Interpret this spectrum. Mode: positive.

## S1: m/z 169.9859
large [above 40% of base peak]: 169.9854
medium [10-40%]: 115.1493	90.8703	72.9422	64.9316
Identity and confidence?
Reads as inorganic or metal-containing ion. Estimated probability 0.65. Retention 7.3 min. CE 35.

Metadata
Organism: Homo sapiens
Instrument: Thermo Orbitrap Fusion Lumos Tribrid
Treatment: CD19 CAR T cell therapy
Method: HILIC positive
Time: day 28 after CAR T infusion
Material: bone marrow serum
Clinical group: leukemia, short-term responder to CD19 CAR T therapy
Sample metadata: sample source: Bone marrow serum
Dataset: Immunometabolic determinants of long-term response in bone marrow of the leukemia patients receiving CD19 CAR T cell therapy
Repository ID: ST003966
